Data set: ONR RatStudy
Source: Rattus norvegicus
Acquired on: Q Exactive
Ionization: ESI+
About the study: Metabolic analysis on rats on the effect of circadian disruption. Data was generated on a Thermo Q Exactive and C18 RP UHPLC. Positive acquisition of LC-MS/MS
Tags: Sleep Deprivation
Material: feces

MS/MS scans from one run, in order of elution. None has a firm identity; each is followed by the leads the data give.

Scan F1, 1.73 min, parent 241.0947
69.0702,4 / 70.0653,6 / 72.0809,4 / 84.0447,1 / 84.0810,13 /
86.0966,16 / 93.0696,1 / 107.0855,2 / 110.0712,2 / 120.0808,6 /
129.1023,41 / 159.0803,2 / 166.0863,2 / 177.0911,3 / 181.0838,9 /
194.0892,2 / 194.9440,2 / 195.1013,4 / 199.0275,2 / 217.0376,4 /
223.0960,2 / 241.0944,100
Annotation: Best ion formula, uncertain: C12H14N2NaO2+. Another ion of the same compound would help confirm this.

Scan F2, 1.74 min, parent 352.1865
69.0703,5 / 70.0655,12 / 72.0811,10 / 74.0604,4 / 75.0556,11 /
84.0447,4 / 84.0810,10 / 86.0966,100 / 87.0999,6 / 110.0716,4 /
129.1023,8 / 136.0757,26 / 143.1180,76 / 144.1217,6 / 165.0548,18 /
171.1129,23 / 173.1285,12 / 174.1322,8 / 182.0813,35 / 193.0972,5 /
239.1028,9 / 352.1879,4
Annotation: Tentatively Gly-Ile-Tyr, CCC(C)C(NC(=O)CN)C(=O)NC(Cc1ccc(O)cc1)C(=O)O or a related isomer (C17H25N3O5, [M+H]+).
Chance of each structure for C17H25N3O5 [M+H]+: Gly-Leu-Tyr, CC(C)CC(NC(=O)CN)C(=O)NC(Cc1ccc(O)cc1)C(=O)O (0.07); Gly-Ile-Tyr, CCC(C)C(NC(=O)CN)C(=O)NC(Cc1ccc(O)cc1)C(=O)O (0.06); Ile-Gly-Tyr, CCC(C)C(N)C(=O)NCC(=O)NC(Cc1ccc(O)cc1)C(=O)O (0.06); Leu-Gly-Tyr, CC(C)CC(N)C(=O)NCC(=O)NC(Cc1ccc(O)cc1)C(=O)O (0.05); something else (0.76)
Peaks: 69.0703 C5H9+; 70.0655 C4H8N+; 72.0811 C4H10N+; 75.0556 C2H7N2O+; 84.0447 C4H6NO+; 84.0810 C5H10N+; 86.0966 C5H12N+; 110.0716 C5H8N3+; 129.1023 C6H13N2O+; 136.0757 C8H10NO+; 143.1180 C7H15N2O+; 165.0548 C9H9O3+ loss of C8H17N3O2; 171.1129 C8H15N2O2+ loss of C9H11NO3; 173.1285 C8H17N2O2+ loss of C9H9NO3; 182.0813 C9H12NO3+ loss of C8H14N2O2; 193.0972 C10H13N2O2+ loss of C7H13NO3; 239.1028 C11H15N2O4+ loss of C6H11NO; 352.1879 C17H26N3O5+ (precursor)

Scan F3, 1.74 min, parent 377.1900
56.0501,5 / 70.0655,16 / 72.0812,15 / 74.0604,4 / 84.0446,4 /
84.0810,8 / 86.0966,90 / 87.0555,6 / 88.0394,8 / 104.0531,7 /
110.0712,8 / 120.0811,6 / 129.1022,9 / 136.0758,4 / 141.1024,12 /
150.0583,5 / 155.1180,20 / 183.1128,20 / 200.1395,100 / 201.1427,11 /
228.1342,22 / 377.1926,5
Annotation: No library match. Candidate ion formulas, none certain: C20H29N2O3S+ (score 0.17, explains 90%). Small ions: 120.0811 C8H10N+, 88.0394 C3H6NO2+, 87.0555 C3H7N2O+, 86.0966 C5H12N+, 84.0810 C5H10N+, 72.0812 C4H10N+, 70.0655 C4H8N+, 56.0501 C3H6N+.

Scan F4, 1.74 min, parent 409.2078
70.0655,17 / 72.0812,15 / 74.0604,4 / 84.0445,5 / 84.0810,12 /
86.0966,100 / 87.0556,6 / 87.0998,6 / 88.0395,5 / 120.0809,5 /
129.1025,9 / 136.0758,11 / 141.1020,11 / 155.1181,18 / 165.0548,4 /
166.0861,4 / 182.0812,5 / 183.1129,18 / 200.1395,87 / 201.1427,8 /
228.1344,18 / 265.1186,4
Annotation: Tentatively Asn-Ile-Tyr, CCC(C)C(NC(=O)C(N)CC(N)=O)C(=O)NC(Cc1ccc(O)cc1)C(=O)O or a related isomer (C19H28N4O6, [M+H]+). Class: Polypeptides.
Chance of each structure for C19H28N4O6 [M+H]+: Asn-Ile-Tyr, CCC(C)C(NC(=O)C(N)CC(N)=O)C(=O)NC(Cc1ccc(O)cc1)C(=O)O (0.18); Asn-Leu-Tyr, CC(C)CC(NC(=O)C(N)CC(N)=O)C(=O)NC(Cc1ccc(O)cc1)C(=O)O (0.04); Ile-Asn-Tyr, CCC(C)C(N)C(=O)NC(CC(N)=O)C(=O)NC(Cc1ccc(O)cc1)C(=O)O (0.04); something else (0.74)
Peaks: 70.0655 C4H8N+; 72.0812 C4H10N+; 84.0445 C4H6NO+; 84.0810 C5H10N+; 86.0966 C5H12N+; 87.0556 C3H7N2O+; 88.0395 C3H6NO2+; 120.0809 C8H10N+; 129.1025 C6H13N2O+; 136.0758 C8H10NO+; 141.1020 C7H13N2O+; 155.1181 C8H15N2O+; 165.0548 C9H9O3+; 166.0861 C9H12NO2+; 182.0812 C9H12NO3+; 183.1129 C9H15N2O2+; 200.1395 C9H18N3O2+; 228.1344 C10H18N3O3+ loss of C9H11NO3

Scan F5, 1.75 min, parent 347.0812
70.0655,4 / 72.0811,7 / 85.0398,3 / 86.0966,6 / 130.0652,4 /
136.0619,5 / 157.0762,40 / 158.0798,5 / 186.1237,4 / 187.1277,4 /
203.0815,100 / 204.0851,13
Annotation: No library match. Candidate ion formulas, none certain: C15H15N4O4S+ (score 0.39, explains 80%). Small ions: 86.0966 C5H12N+, 72.0811 C4H10N+.

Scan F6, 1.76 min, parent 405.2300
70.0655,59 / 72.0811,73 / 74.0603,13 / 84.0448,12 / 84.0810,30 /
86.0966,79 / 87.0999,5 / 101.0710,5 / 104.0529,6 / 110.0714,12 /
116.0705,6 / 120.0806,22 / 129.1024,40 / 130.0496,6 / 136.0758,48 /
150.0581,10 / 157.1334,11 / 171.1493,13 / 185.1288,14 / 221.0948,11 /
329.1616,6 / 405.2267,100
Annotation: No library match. Candidate ion formulas, none certain: C21H30FN4O3+ (score 0.11, explains 95%). Small ions: 130.0496 C5H8NO3+, 120.0806 C8H10N+, 116.0705 C5H10NO2+, 101.0710 C4H9N2O+, 86.0966 C5H12N+, 84.0810 C5H10N+, 84.0448 C4H6NO+, 74.0603 C3H8NO+, 72.0811 C4H10N+, 70.0655 C4H8N+.

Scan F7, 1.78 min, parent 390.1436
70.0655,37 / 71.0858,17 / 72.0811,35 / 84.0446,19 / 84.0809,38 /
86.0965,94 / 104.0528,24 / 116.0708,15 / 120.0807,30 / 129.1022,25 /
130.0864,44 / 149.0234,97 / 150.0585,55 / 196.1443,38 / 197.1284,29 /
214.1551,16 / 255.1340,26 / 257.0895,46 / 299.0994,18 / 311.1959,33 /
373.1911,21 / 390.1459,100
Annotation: C17H25KN3O5+; most likely C17H25N3O5 as [M+K]+. No structure assigned. Another ion of the same compound would help confirm this.
Peaks: 70.0655 C4H8N+; 71.0858 C5H11+; 72.0811 C4H10N+; 84.0446 C4H6NO+; 84.0809 C5H10N+; 86.0965 C5H12N+; 116.0708 C5H10NO2+; 120.0807 C8H10N+; 129.1022 C6H13N2O+; 130.0864 C6H12NO2+; 149.0234 C8H5O3+; 196.1443 C10H18N3O+ loss of C7H7KO4; 197.1284 C10H17N2O2+ loss of C7H8KNO3; 214.1551 C10H20N3O2+ loss of C7H5KO3; 255.1340 C12H19N2O4+ loss of C5H6KNO; 257.0895 C9H18KN2O4+ loss of C8H7NO; 299.0994 C11H20KN2O5+ loss of C6H5N; 390.1459 C17H25KN3O5+ (precursor)

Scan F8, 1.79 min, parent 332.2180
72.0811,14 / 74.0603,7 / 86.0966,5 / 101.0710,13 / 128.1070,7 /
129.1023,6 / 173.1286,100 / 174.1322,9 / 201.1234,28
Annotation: C15H30N3O5+; most likely C15H29N3O5 as [M+H]+. No structure assigned.
Chance of each structure for C15H29N3O5 [M+H]+: Thr-Val-Leu, CC(C)CC(NC(=O)C(NC(=O)C(N)C(C)O)C(C)C)C(=O)O (0.20); Thr-Val-Ile, CCC(C)C(NC(=O)C(NC(=O)C(N)C(C)O)C(C)C)C(=O)O (0.14); something else (0.66)
Peaks: 72.0811 C4H10N+; 74.0603 C3H8NO+; 86.0966 C5H12N+; 101.0710 C4H9N2O+; 128.1070 C7H14NO+; 129.1023 C6H13N2O+; 173.1286 C8H17N2O2+ loss of C7H13NO3; 201.1234 C9H17N2O3+ loss of C6H13NO2

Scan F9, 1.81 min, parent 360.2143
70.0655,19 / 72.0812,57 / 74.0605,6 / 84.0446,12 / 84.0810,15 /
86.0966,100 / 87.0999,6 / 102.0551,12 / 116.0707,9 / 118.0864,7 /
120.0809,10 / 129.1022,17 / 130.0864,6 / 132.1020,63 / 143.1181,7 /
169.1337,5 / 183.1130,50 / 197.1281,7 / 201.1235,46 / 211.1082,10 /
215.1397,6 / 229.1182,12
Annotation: Tentatively Glu-Val-Ile, CCC(C)C(NC(=O)C(NC(=O)C(N)CCC(=O)O)C(C)C)C(=O)O or a related isomer (C16H29N3O6, [M+H]+).
Chance of each structure for C16H29N3O6 [M+H]+: Glu-Val-Ile, CCC(C)C(NC(=O)C(NC(=O)C(N)CCC(=O)O)C(C)C)C(=O)O (0.25); Glu-Val-Leu, CC(C)CC(NC(=O)C(NC(=O)C(N)CCC(=O)O)C(C)C)C(=O)O (0.13); something else (0.62)
Peaks: 70.0655 C4H8N+; 72.0812 C4H10N+; 74.0605 C3H8NO+; 84.0446 C4H6NO+; 84.0810 C5H10N+; 86.0966 C5H12N+; 102.0551 C4H8NO2+; 116.0707 C5H10NO2+; 118.0864 C5H12NO2+; 120.0809 C8H10N+; 129.1022 C6H13N2O+; 130.0864 C6H12NO2+; 132.1020 C6H14NO2+; 143.1181 C7H15N2O+; 169.1337 C9H17N2O+ loss of C7H13NO5; 183.1130 C9H15N2O2+ loss of C7H15NO4; 197.1281 C10H17N2O2+ loss of C6H13NO4; 201.1235 C9H17N2O3+ loss of C7H13NO3; 211.1082 C10H15N2O3+ loss of C6H15NO3; 215.1397 C10H19N2O3+ loss of C6H11NO3; 229.1182 C10H17N2O4+ loss of C6H13NO2

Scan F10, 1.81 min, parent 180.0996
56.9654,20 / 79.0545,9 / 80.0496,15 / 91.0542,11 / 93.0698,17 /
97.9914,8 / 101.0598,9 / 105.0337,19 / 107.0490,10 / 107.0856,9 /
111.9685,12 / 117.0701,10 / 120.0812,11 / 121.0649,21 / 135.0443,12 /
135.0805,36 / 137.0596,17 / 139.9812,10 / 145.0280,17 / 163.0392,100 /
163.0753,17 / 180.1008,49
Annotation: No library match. No formula scored well.

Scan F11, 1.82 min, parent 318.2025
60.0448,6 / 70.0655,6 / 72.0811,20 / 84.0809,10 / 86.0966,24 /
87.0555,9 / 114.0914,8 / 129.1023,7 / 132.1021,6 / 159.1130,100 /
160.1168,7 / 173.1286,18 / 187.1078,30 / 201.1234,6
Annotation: Tentatively Ser-Val-Leu, CC(C)CC(NC(=O)C(NC(=O)C(N)CO)C(C)C)C(=O)O or a related isomer (C14H27N3O5, [M+H]+). Class: Carboxylic acids and derivatives.
Chance of each structure for C14H27N3O5 [M+H]+: Ser-Val-Ile, CCC(C)C(NC(=O)C(NC(=O)C(N)CO)C(C)C)C(=O)O (0.20); Ser-Val-Leu, CC(C)CC(NC(=O)C(NC(=O)C(N)CO)C(C)C)C(=O)O (0.15); Ser-Leu-Val, CC(C)CC(NC(=O)C(N)CO)C(=O)NC(C(=O)O)C(C)C (0.07); something else (0.58)
Peaks: 60.0448 C2H6NO+; 70.0655 C4H8N+; 72.0811 C4H10N+; 84.0809 C5H10N+; 86.0966 C5H12N+; 87.0555 C3H7N2O+; 114.0914 C6H12NO+; 129.1023 C6H13N2O+ loss of C8H15NO4; 132.1021 C6H14NO2+ loss of C8H14N2O3; 159.1130 C7H15N2O2+ loss of C7H13NO3; 173.1286 C8H17N2O2+ loss of C6H11NO3; 187.1078 C8H15N2O3+ loss of C6H13NO2; 201.1234 C9H17N2O3+ loss of C5H11NO2

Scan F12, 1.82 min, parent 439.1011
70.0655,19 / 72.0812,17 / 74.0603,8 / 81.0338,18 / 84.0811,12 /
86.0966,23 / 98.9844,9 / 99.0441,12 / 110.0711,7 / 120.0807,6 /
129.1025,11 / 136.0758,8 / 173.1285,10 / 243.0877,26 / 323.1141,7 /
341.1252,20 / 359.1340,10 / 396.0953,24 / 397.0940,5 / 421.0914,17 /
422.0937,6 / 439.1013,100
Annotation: C17H20N4O8P+; most likely C17H19N4O8P as [M+H]+. No structure assigned. Class: Pteridines and derivatives.
Chance of each structure for C17H19N4O8P [M+H]+: Cc1cc2nc3c(O)nc(=O)nc-3n(CC(O)C(O)C3COP(=O)(O)O3)c2cc1C (0.15); something else (0.85)
Peaks: 70.0655 C4H8N+; 72.0812 C4H10N+; 74.0603 C3H8NO+; 81.0338 C5H5O+; 84.0811 C5H10N+; 86.0966 C5H12N+; 99.0441 C5H7O2+; 110.0711 C5H8N3+; 120.0807 C8H10N+; 129.1025 C6H13N2O+; 136.0758 C8H10NO+; 341.1252 C17H17N4O4+ loss of H3PO4; 359.1340 C17H19N4O5+ loss of HPO3; 396.0953 C16H19N3O7P+ loss of HNCO; 397.0940 C15H18N4O7P+ loss of C2H2O; 421.0914 C17H18N4O7P+ loss of H2O; 439.1013 C17H20N4O8P+ (precursor)

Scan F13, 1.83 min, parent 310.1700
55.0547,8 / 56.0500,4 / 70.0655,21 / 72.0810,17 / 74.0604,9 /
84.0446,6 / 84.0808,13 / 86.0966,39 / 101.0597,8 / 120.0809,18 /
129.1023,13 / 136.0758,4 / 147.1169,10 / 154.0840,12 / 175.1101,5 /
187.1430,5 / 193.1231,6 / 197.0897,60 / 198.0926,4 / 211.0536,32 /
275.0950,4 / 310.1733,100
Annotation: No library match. No formula scored well. Small ions: 147.1169 C11H15+, 120.0809 C8H10N+, 86.0966 C5H12N+, 84.0808 C5H10N+, 84.0446 C4H6NO+, 74.0604 C3H8NO+, 72.0810 C4H10N+, 70.0655 C4H8N+, 56.0500 C3H6N+, 55.0547 C4H7+.

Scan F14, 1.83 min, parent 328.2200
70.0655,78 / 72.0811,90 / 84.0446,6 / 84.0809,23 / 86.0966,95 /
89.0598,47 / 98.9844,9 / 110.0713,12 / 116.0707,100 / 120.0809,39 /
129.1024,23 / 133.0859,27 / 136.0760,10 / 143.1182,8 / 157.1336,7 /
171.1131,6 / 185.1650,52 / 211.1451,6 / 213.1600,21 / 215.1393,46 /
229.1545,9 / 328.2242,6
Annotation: Tentatively Leu-Val-Pro, CC(C)CC(N)C(=O)NC(C(=O)N1CCCC1C(=O)O)C(C)C or a related isomer (C16H29N3O4, [M+H]+). Class: Carboxylic acids and derivatives.
Chance of each structure for C16H29N3O4 [M+H]+: Ile-Val-Pro, CCC(C)C(N)C(=O)NC(C(=O)N1CCCC1C(=O)O)C(C)C (0.10); Val-Ile-Pro, CCC(C)C(NC(=O)C(N)C(C)C)C(=O)N1CCCC1C(=O)O (0.08); Leu-Val-Pro, CC(C)CC(N)C(=O)NC(C(=O)N1CCCC1C(=O)O)C(C)C (0.06); Val-Leu-Pro, CC(C)CC(NC(=O)C(N)C(C)C)C(=O)N1CCCC1C(=O)O (0.04); something else (0.72)
Peaks: 70.0655 C4H8N+; 72.0811 C4H10N+; 84.0446 C4H6NO+; 84.0809 C5H10N+; 86.0966 C5H12N+; 110.0713 C5H8N3+; 116.0707 C5H10NO2+; 120.0809 C8H10N+; 129.1024 C6H13N2O+ loss of C10H17NO3; 136.0760 C8H10NO+ loss of C8H20N2O3; 143.1182 C7H15N2O+ loss of C9H15NO3; 157.1336 C8H17N2O+ loss of C8H13NO3; 171.1131 C8H15N2O2+ loss of C8H15NO2; 185.1650 C10H21N2O+ loss of C6H9NO3; 211.1451 C11H19N2O2+ loss of C5H11NO2; 213.1600 C11H21N2O2+ loss of C5H9NO2; 215.1393 C10H19N2O3+ loss of C6H11NO; 229.1545 C11H21N2O3+ loss of C5H9NO; 328.2242 C16H30N3O4+ (precursor)

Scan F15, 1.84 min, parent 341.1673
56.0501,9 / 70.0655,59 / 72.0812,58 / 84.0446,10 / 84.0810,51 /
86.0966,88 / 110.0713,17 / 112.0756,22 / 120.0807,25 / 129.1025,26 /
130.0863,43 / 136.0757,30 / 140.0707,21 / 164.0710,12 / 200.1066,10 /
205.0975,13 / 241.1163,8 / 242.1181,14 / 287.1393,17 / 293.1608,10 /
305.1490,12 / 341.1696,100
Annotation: C16H25N2O6+; most likely C16H24N2O6 as [M+H]+. No structure assigned.
Peaks: 56.0501 C3H6N+; 70.0655 C4H8N+; 72.0812 C4H10N+; 84.0446 C4H6NO+; 84.0810 C5H10N+; 86.0966 C5H12N+; 112.0756 C6H10NO+; 120.0807 C8H10N+; 129.1025 C6H13N2O+; 130.0863 C6H12NO2+; 136.0757 C8H10NO+; 140.0707 C7H10NO2+; 164.0710 C9H10NO2+ loss of C7H15NO4; 200.1066 C13H14NO+ loss of C3H11NO5; 205.0975 C11H13N2O2+ loss of C5H12O4; 242.1181 C15H16NO2+ loss of CH9NO4; 287.1393 C16H19N2O3+ loss of 3 H2O; 305.1490 C16H21N2O4+ loss of 2 H2O; 341.1696 C16H25N2O6+ (precursor)

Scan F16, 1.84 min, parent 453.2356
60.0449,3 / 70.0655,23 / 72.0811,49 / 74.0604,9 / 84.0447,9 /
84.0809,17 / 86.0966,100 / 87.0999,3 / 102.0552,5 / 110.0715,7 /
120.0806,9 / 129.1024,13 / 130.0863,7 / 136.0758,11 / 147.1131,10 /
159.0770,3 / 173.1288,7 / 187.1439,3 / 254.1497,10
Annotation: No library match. No formula scored well. Small ions: 120.0806 C8H10N+, 102.0552 C4H8NO2+, 86.0966 C5H12N+, 84.0809 C5H10N+, 84.0447 C4H6NO+, 74.0604 C3H8NO+, 72.0811 C4H10N+, 70.0655 C4H8N+.

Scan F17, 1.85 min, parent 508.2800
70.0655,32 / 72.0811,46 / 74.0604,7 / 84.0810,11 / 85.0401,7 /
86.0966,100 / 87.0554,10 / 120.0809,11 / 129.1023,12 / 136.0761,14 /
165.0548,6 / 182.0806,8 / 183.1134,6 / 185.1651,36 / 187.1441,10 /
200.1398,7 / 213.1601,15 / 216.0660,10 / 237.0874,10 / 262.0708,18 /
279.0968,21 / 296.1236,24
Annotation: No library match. No formula scored well. Small ions: 120.0809 C8H10N+, 87.0554 C3H7N2O+, 86.0966 C5H12N+, 85.0401 C3H5N2O+, 84.0810 C5H10N+, 74.0604 C3H8NO+, 72.0811 C4H10N+, 70.0655 C4H8N+.

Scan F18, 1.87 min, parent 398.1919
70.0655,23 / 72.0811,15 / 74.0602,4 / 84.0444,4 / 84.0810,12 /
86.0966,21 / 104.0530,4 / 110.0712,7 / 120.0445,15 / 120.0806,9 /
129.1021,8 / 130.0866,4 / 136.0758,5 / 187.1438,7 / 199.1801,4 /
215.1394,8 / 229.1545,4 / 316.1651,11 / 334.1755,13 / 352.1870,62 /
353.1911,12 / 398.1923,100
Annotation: Best ion formula, uncertain: C18H28N3O7+.
Peaks: 70.0655 C4H8N+; 72.0811 C4H10N+; 74.0602 C3H8NO+; 84.0444 C4H6NO+; 84.0810 C5H10N+; 86.0966 C5H12N+; 110.0712 C5H8N3+; 120.0445 C7H6NO+; 120.0806 C8H10N+; 129.1021 C6H13N2O+; 130.0866 C6H12NO2+; 136.0758 C8H10NO+; 187.1438 C9H19N2O2+; 199.1801 C11H23N2O+ loss of C7H5NO6; 215.1394 C10H19N2O3+ loss of C8H9NO4; 229.1545 C11H21N2O3+ loss of C7H7NO4; 316.1651 C17H22N3O3+ loss of CH6O4; 334.1755 C17H24N3O4+ loss of CH2O2 + H2O; 352.1870 C17H26N3O5+ loss of CH2O2; 398.1923 C18H28N3O7+ (precursor)

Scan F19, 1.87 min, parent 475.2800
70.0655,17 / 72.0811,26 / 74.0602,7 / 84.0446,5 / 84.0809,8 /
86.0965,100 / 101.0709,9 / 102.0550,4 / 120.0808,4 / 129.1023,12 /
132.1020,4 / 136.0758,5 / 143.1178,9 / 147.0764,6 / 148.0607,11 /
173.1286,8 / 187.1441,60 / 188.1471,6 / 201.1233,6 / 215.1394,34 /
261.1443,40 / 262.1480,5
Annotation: C21H39N4O8+; most likely C21H38N4O8 as [M+H]+. No structure assigned.
Peaks: 70.0655 C4H8N+; 72.0811 C4H10N+; 74.0602 C3H8NO+; 84.0446 C4H6NO+; 84.0809 C5H10N+; 86.0965 C5H12N+; 101.0709 C4H9N2O+; 102.0550 C4H8NO2+; 120.0808 C8H10N+; 129.1023 C6H13N2O+; 132.1020 C6H14NO2+; 136.0758 C8H10NO+; 143.1178 C7H15N2O+; 147.0764 C5H11N2O3+; 148.0607 C5H10NO4+; 173.1286 C8H17N2O2+; 187.1441 C9H19N2O2+; 201.1233 C9H17N2O3+; 215.1394 C10H19N2O3+; 261.1443 C11H21N2O5+

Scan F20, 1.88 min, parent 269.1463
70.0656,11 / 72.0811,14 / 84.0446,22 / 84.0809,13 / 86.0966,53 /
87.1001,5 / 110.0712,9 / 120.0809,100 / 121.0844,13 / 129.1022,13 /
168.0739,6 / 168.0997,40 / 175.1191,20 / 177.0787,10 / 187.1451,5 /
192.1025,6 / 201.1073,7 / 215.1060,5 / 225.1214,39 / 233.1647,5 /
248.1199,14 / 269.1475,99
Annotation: C11H22N2NaO4+; most likely C11H22N2O4 as [M+Na]+. No structure assigned. Class: Carboxylic acids and derivatives. Another ion of the same compound would help confirm this.
Peaks: 70.0656 C4H8N+ loss of C7H14NNaO4; 72.0811 C4H10N+ loss of C7H12NNaO4; 84.0446 C4H6NO+ loss of C7H16NNaO3; 84.0809 C5H10N+ loss of C6H12NNaO4; 86.0966 C5H12N+ loss of C6H10NNaO4; 120.0809 C8H10N+ loss of C3H12NNaO4; 129.1022 C6H13N2O+ loss of C5H9NaO3; 168.0997 C7H15NNaO2+ loss of C4H7NO2; 187.1451 C9H19N2O2+ loss of C2H3NaO2; 192.1025 C11H14NO2+ loss of H8NNaO2; 225.1214 C9H18N2NaO3+ loss of C2H4O; 269.1475 C11H22N2NaO4+ (precursor)

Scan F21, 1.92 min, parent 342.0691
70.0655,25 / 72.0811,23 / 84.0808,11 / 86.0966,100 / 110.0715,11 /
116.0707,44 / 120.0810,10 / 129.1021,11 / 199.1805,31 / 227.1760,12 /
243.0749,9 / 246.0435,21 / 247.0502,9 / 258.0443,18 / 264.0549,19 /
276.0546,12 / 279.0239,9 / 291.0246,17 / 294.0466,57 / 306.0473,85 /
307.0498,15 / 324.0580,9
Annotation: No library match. No formula scored well. Mass differences fit 2 H2O to 306.0473. Small ions: 120.0810 C8H10N+, 116.0707 C5H10NO2+, 86.0966 C5H12N+, 84.0808 C5H10N+, 72.0811 C4H10N+, 70.0655 C4H8N+.

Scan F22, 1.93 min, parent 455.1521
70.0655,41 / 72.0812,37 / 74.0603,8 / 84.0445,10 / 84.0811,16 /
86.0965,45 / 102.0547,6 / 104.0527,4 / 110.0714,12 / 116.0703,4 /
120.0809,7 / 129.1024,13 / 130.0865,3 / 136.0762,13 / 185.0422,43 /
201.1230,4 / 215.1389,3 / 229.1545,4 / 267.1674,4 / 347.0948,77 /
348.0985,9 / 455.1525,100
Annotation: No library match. No formula scored well. Small ions: 120.0809 C8H10N+, 102.0547 C4H8NO2+, 86.0965 C5H12N+, 84.0811 C5H10N+, 84.0445 C4H6NO+, 74.0603 C3H8NO+, 72.0812 C4H10N+, 70.0655 C4H8N+.
